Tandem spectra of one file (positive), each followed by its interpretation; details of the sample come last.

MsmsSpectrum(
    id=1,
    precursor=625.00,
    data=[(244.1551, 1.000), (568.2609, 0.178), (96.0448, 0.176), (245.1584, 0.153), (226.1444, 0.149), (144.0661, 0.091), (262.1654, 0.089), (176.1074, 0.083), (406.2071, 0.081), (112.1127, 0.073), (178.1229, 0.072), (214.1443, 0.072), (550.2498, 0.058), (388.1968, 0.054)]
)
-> Reads as inorganic or metal-containing ion. This scan alone may not settle the call. Confidence 0.78. Observed at 2.2 min.

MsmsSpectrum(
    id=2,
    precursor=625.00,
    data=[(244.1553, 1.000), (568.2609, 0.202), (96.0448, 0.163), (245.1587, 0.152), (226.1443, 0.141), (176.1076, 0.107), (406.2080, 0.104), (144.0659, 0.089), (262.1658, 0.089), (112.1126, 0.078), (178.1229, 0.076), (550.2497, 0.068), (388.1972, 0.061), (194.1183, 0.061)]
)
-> Reads as inorganic or metal-containing ion. This scan alone may not settle the call. Confidence 0.78. Observed at 2.2 min.

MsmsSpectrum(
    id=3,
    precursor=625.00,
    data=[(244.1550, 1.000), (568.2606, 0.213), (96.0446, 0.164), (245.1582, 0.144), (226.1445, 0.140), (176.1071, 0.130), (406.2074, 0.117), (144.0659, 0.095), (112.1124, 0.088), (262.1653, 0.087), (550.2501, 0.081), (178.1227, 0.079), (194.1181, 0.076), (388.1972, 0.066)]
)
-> Reads as inorganic or metal-containing ion. This scan alone may not settle the call. Confidence 0.78. Observed at 2.2 min.

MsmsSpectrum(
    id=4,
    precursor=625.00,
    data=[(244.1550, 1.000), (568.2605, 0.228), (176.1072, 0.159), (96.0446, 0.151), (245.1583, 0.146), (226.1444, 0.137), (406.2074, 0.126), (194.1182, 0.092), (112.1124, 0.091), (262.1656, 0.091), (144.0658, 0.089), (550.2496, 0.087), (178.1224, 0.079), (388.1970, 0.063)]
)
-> Reads as inorganic or metal-containing ion. This scan alone may not settle the call. Confidence 0.78. Observed at 2.2 min.

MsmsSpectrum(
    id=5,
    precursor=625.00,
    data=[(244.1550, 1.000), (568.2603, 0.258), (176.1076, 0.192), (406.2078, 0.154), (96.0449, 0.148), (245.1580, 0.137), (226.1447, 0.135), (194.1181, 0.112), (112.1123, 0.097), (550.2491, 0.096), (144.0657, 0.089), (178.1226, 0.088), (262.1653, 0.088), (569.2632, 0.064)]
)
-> Reads as inorganic or metal-containing ion. This scan alone may not settle the call. Confidence 0.78. Observed at 2.2 min.

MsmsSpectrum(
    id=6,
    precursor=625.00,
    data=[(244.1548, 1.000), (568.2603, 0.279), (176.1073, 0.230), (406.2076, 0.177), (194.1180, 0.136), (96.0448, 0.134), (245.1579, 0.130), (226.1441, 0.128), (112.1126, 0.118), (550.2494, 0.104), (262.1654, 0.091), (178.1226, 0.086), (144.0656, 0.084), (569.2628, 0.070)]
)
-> Reads as inorganic or metal-containing ion. This scan alone may not settle the call. Confidence 0.78. Observed at 2.2 min.

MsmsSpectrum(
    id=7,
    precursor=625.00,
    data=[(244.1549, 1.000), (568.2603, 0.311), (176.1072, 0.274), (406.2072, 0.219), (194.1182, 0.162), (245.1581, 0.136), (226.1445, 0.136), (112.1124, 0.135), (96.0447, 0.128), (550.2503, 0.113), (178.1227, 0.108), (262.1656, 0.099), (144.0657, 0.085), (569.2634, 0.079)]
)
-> Reads as inorganic or metal-containing ion. This scan alone may not settle the call. Confidence 0.78. Observed at 2.2 min.

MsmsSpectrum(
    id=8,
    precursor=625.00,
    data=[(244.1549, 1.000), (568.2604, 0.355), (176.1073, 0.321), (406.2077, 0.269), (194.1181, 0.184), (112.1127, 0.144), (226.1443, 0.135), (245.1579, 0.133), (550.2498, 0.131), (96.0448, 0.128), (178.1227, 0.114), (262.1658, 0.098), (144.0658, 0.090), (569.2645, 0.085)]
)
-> Reads as inorganic or metal-containing ion. This scan alone may not settle the call. Confidence 0.78. Observed at 2.2 min.

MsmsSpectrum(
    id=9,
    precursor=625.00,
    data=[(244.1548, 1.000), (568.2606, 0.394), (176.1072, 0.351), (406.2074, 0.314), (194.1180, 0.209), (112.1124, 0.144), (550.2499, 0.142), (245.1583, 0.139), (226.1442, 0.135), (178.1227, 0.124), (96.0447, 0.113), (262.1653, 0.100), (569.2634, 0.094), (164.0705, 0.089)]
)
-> Reads as inorganic or metal-containing ion. This scan alone may not settle the call. Confidence 0.78. Observed at 2.2 min.

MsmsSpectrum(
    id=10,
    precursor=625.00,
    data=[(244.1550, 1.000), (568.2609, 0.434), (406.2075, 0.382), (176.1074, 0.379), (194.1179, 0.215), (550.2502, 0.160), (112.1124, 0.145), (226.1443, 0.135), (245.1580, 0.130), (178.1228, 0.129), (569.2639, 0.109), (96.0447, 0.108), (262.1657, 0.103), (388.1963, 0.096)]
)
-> Reads as inorganic or metal-containing ion. This scan alone may not settle the call. Confidence 0.78. Observed at 2.2 min.

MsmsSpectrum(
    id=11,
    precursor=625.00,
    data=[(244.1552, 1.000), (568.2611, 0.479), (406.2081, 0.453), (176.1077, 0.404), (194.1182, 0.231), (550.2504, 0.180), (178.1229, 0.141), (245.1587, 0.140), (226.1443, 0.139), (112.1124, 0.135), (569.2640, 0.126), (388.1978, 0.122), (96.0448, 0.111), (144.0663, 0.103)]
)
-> Reads as inorganic or metal-containing ion. This scan alone may not settle the call. Confidence 0.78. Observed at 2.2 min.

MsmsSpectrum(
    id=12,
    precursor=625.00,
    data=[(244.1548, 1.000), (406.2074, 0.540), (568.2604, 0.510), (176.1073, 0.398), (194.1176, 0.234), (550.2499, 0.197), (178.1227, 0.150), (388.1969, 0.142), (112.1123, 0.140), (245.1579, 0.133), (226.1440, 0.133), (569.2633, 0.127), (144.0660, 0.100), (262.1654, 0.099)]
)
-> Reads as inorganic or metal-containing ion. This scan alone may not settle the call. Confidence 0.78. Observed at 2.2 min.

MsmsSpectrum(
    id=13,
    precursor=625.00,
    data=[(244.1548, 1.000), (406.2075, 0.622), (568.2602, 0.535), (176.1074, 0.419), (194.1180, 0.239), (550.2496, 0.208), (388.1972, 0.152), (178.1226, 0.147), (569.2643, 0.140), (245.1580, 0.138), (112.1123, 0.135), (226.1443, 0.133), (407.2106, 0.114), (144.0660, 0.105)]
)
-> Reads as inorganic or metal-containing ion. This scan alone may not settle the call. Confidence 0.78. Observed at 2.2 min.

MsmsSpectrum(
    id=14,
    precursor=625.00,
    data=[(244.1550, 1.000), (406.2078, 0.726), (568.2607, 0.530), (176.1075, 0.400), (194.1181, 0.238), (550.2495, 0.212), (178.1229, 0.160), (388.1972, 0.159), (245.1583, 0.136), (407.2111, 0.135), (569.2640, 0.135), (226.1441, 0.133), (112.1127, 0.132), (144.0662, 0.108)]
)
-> Reads as inorganic or metal-containing ion. This scan alone may not settle the call. Confidence 0.78. Observed at 2.2 min.

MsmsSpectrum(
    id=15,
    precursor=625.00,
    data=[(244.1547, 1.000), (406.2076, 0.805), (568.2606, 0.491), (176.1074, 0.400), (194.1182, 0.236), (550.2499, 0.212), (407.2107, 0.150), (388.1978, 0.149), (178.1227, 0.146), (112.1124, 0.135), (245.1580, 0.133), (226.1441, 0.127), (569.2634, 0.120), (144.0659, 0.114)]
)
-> Reads as inorganic or metal-containing ion. This scan alone may not settle the call. Confidence 0.78. Observed at 2.2 min.

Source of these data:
Source given for the study: cover crops
Method: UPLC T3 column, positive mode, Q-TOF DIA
Material: root exudate
Setting: hydroponic
Data set: CoverCrop RootExudates LCMS/MS DIA
Accession: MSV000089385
